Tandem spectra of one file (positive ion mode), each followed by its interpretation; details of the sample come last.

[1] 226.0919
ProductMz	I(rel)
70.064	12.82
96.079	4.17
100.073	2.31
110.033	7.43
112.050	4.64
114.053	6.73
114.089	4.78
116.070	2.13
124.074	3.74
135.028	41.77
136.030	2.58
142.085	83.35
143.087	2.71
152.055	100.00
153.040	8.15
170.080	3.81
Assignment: Likely Acyclovir, Nc1nc(O)c2ncn(COCCO)c2n1 (C8H11N5O3, [M+H]+). (p = 0.86). Retention 0.3 min.
Possible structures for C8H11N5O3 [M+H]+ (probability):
- Acyclovir, Nc1nc(O)c2ncn(COCCO)c2n1: 0.86
- none of these: 0.14
Fragment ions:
- 70.064 C4H8N+
- 96.079 C6H10N+
- 110.033 C4H4N3O+
- 112.050 C4H6N3O+
- 114.053 C5H8NO2+
- 114.089 C6H12NO+
- 135.028 C5H3N4O+
- 152.055 C5H6N5O+

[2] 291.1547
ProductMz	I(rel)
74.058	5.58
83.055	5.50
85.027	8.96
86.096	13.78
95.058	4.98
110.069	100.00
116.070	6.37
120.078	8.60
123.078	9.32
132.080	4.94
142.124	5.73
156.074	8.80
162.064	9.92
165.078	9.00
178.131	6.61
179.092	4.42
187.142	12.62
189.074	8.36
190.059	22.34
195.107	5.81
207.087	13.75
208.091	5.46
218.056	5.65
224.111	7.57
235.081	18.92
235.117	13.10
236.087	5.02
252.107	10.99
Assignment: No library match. No confident formula. Small ions: 116.070 C5H10NO2+, 86.096 C5H12N+, 74.058 C3H8NO+. Retention 0.5 min.

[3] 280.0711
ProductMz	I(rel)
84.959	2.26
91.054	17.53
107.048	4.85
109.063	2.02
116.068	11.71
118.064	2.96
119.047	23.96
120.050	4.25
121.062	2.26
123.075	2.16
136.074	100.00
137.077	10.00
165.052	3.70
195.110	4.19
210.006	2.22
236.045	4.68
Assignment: Ion C10H15N3NaO3S+, likely [M+Na]+ of C10H15N3O3S; structure open. Another ion of the same compound would help confirm this. (p = 0.75). Retention 0.6 min.
Fragment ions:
- 91.054 C7H7+
- 107.048 C7H7O+
- 116.068 C5H10NO2+
- 119.047 C8H7O+
- 136.074 C8H10NO+
- 195.110 C10H15N2O2+

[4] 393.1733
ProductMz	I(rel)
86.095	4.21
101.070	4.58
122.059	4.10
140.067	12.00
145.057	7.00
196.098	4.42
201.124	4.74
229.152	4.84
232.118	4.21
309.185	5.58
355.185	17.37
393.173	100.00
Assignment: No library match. No confident formula. Small ions: 101.070 C4H9N2O+, 86.095 C5H12N+. Retention 0.6 min.

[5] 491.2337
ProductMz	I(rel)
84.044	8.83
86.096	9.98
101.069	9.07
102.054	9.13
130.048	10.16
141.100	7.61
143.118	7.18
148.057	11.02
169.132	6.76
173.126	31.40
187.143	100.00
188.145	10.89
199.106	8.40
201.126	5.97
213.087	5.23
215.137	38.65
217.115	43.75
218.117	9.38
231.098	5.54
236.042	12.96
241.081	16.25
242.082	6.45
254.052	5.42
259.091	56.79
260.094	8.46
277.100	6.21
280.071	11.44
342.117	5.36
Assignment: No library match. No confident formula. Small ions: 102.054 C4H8NO2+, 101.069 C4H9N2O+, 86.096 C5H12N+, 84.044 C4H6NO+. Retention 0.7 min.

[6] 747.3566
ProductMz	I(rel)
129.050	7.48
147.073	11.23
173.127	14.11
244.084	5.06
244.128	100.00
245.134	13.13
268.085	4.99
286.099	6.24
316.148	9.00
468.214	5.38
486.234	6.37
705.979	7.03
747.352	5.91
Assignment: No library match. Candidate ion formulas, none certain: C40H52ClN6O6+ 0.26. Small ions: 147.073 C5H11N2O3+. Retention 1.2 min.

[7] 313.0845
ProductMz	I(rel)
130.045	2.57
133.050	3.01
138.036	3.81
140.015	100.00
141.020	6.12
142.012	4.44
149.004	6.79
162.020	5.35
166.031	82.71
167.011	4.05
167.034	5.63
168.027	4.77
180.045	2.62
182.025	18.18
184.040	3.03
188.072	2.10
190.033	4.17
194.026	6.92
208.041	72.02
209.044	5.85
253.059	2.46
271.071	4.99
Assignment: Likely Acetaminophen mercapturate, CC(=O)Nc1ccc(O)c(SCC(NC(C)=O)C(=O)O)c1 (C13H16N2O5S, [M+H]+). (p = 0.79). Retention 1.5 min.
Possible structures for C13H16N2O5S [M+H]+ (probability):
- Acetaminophen mercapturate, CC(=O)Nc1ccc(O)c(SCC(NC(C)=O)C(=O)O)c1: 0.79
- none of these: 0.21
Fragment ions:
- 140.015 C6H6NOS+
- 142.012 C5H4NO4+
- 149.004 C8H5OS+
- 162.020 C5H8NO3S+
- 166.031 C8H8NOS+
- 168.027 C7H6NO4+
- 182.025 C8H8NO2S+
- 194.026 C9H8NO2S+
- 208.041 C10H10NO2S+
- 271.071 C11H15N2O4S+

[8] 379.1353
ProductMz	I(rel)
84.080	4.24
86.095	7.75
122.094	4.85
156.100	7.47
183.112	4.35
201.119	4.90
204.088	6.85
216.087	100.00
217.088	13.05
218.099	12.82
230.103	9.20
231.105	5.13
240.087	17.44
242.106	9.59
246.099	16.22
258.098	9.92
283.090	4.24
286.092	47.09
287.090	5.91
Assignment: Ion C15H19N6O6+, likely [M+H]+ of C15H18N6O6; structure open. (p = 0.89). Retention 2.2 min.
Possible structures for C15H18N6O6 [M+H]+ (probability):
- COC(=O)NC(C(=O)O)C(O)Cc1c(C)nc2n(C)c3nc[nH]c3c(=O)n12 (in silico): 0.22
- none of these: 0.78
Fragment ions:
- 84.080 C5H10N+
- 86.095 C5H12N+
- 122.094 C8H12N+
- 156.100 C8H14NO2+
- 183.112 C9H15N2O2+
- 230.103 C11H12N5O+
- 246.099 C11H12N5O2+
- 258.098 C12H12N5O2+
- 286.092 C13H12N5O3+

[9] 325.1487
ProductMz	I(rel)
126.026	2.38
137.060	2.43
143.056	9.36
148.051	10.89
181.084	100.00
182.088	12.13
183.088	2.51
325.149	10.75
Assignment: Ion C14H21N4O5+, likely [M+H]+ of C14H20N4O5; structure open. (p = 0.72). Retention 2.2 min.
Fragment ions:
- 143.056 C4H7N4O2+
- 181.084 C10H13O3+
- 325.149 C14H21N4O5+ precursor

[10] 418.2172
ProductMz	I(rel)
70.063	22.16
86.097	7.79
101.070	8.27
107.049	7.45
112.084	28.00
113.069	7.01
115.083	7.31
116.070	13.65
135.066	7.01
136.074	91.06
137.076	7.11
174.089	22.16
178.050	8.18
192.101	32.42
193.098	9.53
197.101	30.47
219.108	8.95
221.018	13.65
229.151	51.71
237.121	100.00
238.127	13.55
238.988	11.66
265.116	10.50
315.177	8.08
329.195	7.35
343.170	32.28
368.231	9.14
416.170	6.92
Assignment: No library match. Candidate ion formulas, none certain: C18H32N3O8+ 0.15. Small ions: 116.070 C5H10NO2+, 101.070 C4H9N2O+, 86.097 C5H12N+, 70.063 C4H8N+. Retention 2.5 min.

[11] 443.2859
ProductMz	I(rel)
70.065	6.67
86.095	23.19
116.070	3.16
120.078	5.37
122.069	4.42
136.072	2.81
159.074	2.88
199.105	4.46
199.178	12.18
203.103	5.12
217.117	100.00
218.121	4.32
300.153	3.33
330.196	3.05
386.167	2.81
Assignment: Ion C21H39N4O6+, likely [M+H]+ of C21H38N4O6; structure open. (p = 0.79). Retention 2.5 min.
Fragment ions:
- 70.065 C4H8N+
- 86.095 C5H12N+
- 122.069 C6H8N3+
- 199.105 C9H15N2O3+
- 199.178 C11H23N2O+
- 203.103 C13H15O2+
- 217.117 C9H17N2O4+

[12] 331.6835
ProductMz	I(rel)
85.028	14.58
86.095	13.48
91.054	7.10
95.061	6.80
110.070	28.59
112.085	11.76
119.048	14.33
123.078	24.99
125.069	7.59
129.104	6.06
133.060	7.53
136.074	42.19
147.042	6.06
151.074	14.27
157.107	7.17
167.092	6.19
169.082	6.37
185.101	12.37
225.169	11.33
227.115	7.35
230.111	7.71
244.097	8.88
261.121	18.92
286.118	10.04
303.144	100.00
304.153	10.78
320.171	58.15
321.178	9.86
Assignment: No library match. No confident formula. Small ions: 95.061 C5H7N2+, 86.095 C5H12N+, 85.028 C4H5O2+. Retention 2.6 min.

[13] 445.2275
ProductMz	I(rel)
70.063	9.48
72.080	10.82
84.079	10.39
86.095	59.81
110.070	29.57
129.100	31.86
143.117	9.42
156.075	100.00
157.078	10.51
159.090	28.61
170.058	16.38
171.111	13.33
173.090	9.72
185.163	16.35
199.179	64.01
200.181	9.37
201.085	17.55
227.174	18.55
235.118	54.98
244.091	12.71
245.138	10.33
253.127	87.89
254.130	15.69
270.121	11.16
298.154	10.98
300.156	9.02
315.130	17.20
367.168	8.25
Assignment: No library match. No confident formula. Small ions: 86.095 C5H12N+, 84.079 C5H10N+, 72.080 C4H10N+, 70.063 C4H8N+. Retention 2.7 min.

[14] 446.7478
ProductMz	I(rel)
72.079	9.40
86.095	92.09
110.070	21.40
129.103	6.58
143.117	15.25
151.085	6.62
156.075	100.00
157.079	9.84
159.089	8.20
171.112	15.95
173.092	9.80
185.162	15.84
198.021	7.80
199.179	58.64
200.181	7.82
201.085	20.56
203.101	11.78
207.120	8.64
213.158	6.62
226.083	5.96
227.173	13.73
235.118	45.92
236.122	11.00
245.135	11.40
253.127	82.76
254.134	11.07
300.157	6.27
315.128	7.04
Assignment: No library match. No confident formula. Small ions: 86.095 C5H12N+, 72.079 C4H10N+. Retention 2.8 min.

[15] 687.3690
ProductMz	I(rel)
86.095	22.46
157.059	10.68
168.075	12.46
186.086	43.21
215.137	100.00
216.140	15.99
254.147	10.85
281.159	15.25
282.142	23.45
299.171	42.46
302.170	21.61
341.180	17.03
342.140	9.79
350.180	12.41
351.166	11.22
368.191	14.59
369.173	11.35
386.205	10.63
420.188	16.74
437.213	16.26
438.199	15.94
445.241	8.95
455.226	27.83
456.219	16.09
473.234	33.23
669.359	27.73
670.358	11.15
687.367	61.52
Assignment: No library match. Candidate ion formulas, none certain: C40H49F2N4O4+ 0.85. Top candidate: [M+H]+ of C40H48F2N4O4. Assuming C40H49F2N4O4+: fragments: 669.359 C40H47F2N4O3+, 215.137 C10H19N2O3+, 86.095 C5H12N+. Losses from the precursor: H2O to 669.359. Retention 2.9 min.

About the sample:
Sample origin: Homo sapiens
Acquired on: maXis
Preparation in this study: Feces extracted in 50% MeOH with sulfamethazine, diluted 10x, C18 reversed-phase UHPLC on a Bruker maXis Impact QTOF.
Treatment: no buffer
Clinical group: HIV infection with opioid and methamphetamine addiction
Method: C18 RP-UHPLC, Bruker maXis Impact
Extract: 50% methanol
Material: feces
Study: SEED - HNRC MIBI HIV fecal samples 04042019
